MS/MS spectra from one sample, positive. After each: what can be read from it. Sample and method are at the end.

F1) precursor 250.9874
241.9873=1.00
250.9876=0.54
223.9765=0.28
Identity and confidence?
Reads as inorganic or metal-containing ion. Elutes at 84.8 min.

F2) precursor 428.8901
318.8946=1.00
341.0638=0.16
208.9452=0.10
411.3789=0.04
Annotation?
Ion formula C9H16Cl6O4P+; adduct and structure open. This scan alone may not settle the call. Some main peaks are unassigned, so the spectrum may be mixed. Elutes at 84.8 min.

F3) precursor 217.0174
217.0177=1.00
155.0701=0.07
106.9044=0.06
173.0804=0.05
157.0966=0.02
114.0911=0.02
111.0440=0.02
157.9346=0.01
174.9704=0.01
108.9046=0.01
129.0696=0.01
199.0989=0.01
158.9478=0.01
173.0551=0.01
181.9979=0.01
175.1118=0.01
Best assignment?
Precursor loses C3H6 to 174.9704. Small ions: 111.0440 C6H7O2+. Elutes at 84.8 min.

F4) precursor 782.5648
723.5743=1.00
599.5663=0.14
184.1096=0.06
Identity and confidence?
Ion formula C42H82NNaO8P+; adduct and structure open. This scan alone may not settle the call. Elutes at 84.9 min.

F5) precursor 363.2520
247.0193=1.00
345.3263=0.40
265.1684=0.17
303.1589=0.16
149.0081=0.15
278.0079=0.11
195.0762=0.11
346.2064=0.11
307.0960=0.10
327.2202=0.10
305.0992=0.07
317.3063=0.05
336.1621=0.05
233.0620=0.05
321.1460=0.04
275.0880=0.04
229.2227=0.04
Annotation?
Tentative composition C22H35O4+. This scan alone may not settle the call. Some main peaks are unassigned, so the spectrum may be mixed. Elutes at 85.1 min.

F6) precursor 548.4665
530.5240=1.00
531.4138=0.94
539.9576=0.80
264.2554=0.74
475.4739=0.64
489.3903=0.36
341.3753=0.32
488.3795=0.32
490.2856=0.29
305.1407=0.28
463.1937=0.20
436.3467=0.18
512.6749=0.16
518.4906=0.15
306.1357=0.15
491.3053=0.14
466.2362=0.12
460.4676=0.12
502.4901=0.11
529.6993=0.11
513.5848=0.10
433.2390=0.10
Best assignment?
Tentative composition C34H62NO4+. This scan alone may not settle the call. Elutes at 85.1 min.

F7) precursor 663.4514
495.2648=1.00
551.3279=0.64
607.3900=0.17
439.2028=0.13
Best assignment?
Precursor loses C4H8 to 607.3900. Likely Tris(2,4-di-tert-butylphenyl)phosphate, CC(C)(C)c1ccc(OP(=O)(Oc2ccc(C(C)(C)C)cc2C(C)(C)C)Oc2ccc(C(C)(C)C)cc2C(C)(C)C)c(C(C)(C)C)c1 (C42H63O4P, [M+H]+). Class: Organic phosphoric acids and derivatives. Elutes at 85.1 min.
Chance of each structure for C42H63O4P [M+H]+: Tris(2,4-di-tert-butylphenyl)phosphate, CC(C)(C)c1ccc(OP(=O)(Oc2ccc(C(C)(C)C)cc2C(C)(C)C)Oc2ccc(C(C)(C)C)cc2C(C)(C)C)c(C(C)(C)C)c1 (0.80); tris(3,5-ditert-butylphenyl) phosphate, CC(C)(C)c1cc(OP(=O)(Oc2cc(C(C)(C)C)cc(C(C)(C)C)c2)Oc2cc(C(C)(C)C)cc(C(C)(C)C)c2)cc(C(C)(C)C)c1 (0.04); none of these (0.16)

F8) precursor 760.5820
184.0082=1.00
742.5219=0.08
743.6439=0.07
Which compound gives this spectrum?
Ion formula C42H83NO8P+; adduct and structure open. This scan alone may not settle the call. Elutes at 85.1 min.

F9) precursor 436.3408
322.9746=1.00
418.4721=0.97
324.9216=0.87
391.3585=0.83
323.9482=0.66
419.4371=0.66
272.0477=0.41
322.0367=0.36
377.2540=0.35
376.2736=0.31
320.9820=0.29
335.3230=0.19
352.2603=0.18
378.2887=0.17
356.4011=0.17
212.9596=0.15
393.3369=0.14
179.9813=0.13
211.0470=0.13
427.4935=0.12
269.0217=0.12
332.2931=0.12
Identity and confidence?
Precursor loses HNCO to 393.3369. Tentative composition C26H46NO4+. Some main peaks are unassigned, so the spectrum may be mixed. Elutes at 85.2 min.

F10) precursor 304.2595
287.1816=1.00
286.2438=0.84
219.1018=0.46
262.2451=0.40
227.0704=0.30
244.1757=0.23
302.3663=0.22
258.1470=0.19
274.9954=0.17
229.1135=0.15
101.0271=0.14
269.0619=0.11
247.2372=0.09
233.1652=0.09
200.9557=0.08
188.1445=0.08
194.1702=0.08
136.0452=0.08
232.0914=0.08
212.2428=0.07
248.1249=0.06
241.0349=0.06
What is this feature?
Ion formula C18H35NNaO+; adduct and structure open. Another ion of the same compound would help confirm this. Elutes at 85.2 min.

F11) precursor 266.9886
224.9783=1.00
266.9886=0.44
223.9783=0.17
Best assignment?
Reads as inorganic or metal-containing ion. Elutes at 85.2 min.

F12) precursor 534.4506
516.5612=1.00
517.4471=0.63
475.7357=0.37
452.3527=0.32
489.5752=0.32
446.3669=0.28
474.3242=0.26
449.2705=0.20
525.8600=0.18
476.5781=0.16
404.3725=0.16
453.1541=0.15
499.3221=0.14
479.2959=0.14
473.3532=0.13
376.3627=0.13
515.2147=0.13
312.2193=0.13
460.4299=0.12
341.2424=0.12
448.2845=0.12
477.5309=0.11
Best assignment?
Tentative composition C33H60NO4+. This scan alone may not settle the call. Elutes at 85.4 min.

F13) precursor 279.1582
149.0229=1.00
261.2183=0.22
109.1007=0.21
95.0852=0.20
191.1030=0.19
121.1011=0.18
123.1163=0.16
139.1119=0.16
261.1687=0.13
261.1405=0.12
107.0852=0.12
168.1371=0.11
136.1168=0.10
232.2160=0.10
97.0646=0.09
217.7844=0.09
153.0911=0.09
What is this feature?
C16H23O4+; most likely C16H22O4 as [M+H]+. No structure assigned. Class: Benzene and substituted derivatives. Elutes at 85.4 min.
Chance of each structure for C16H22O4 [M+H]+: Dibutyl phthalate, CCCCOC(=O)c1ccccc1C(=O)OCCCC (0.09); Octyl hydrogen phthalate, CCCCCCCCOC(=O)c1ccccc1C(=O)O (0.03); Diisobutyl phthalate, CC(C)COC(=O)c1ccccc1C(=O)OCC(C)C (0.03); none of these (0.85)

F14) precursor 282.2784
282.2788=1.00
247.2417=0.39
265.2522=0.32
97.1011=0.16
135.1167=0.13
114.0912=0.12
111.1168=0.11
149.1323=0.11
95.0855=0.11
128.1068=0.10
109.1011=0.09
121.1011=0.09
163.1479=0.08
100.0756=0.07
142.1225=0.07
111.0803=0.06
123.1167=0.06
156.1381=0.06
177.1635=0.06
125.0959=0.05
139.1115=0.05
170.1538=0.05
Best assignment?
Precursor loses NH3 to 265.2522, H2O + NH3 to 247.2417. A weak lead: FA 18:1 amide, C18H35NO, [M+H]+. Elutes at 85.4 min.

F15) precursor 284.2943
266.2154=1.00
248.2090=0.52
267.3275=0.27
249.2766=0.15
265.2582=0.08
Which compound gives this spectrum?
Tentative composition C18H38NO+. Elutes at 85.4 min.

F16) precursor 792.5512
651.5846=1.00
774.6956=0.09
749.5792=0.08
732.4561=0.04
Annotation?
A weak lead: PE 40:6, C45H78NO8P, [M+H]+. Elutes at 85.5 min.

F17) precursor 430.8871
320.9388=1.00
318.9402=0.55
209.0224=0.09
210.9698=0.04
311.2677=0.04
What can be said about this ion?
Reads as inorganic or metal-containing ion. This scan alone may not settle the call. Elutes at 85.5 min.

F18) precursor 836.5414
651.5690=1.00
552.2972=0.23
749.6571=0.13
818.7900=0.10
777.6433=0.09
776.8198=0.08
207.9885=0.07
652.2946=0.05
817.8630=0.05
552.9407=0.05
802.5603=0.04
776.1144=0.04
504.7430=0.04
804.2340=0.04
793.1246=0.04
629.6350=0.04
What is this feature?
Tentative composition C46H79NO10P+. Elutes at 85.6 min.

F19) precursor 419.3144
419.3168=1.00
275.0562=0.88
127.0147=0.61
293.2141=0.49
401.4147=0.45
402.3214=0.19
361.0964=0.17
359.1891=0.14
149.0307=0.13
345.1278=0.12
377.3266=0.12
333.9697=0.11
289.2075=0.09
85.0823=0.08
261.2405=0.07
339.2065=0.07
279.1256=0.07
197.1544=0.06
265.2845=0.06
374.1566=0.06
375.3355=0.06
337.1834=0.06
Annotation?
Tentative composition C26H43O4+. This scan alone may not settle the call. Some main peaks are unassigned, so the spectrum may be mixed. Elutes at 85.6 min.

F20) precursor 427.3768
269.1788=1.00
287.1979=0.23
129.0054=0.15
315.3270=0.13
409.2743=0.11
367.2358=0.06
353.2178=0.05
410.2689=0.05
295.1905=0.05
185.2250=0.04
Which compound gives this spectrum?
Tentative composition C26H51O4+. Some main peaks are unassigned, so the spectrum may be mixed. Elutes at 85.6 min.

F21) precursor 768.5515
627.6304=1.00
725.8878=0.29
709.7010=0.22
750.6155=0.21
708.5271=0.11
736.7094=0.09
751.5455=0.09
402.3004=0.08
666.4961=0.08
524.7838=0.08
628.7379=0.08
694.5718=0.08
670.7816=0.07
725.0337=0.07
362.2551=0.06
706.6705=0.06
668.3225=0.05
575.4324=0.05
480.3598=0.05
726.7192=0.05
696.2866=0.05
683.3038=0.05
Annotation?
Tentative composition C43H79NO8P+. This scan alone may not settle the call. Elutes at 85.7 min.

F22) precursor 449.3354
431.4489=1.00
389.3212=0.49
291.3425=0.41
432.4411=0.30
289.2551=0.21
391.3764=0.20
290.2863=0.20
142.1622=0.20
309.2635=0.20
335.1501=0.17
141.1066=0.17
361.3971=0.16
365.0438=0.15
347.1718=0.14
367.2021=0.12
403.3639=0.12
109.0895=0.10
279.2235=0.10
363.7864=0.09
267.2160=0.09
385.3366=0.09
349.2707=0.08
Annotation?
Tentative composition C26H45N2O4+. This scan alone may not settle the call. Elutes at 85.7 min.

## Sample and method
Sample origin: Mus musculus
Acquired on: LTQ Orbitrap Velos
Material: brain cortex
Treatment: mock (PBS)
Extract: MPLEx chloroform/methanol, lipid phase
Time: 1 days
Method: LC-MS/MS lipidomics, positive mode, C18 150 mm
Strain: C57BL/6J
Dataset: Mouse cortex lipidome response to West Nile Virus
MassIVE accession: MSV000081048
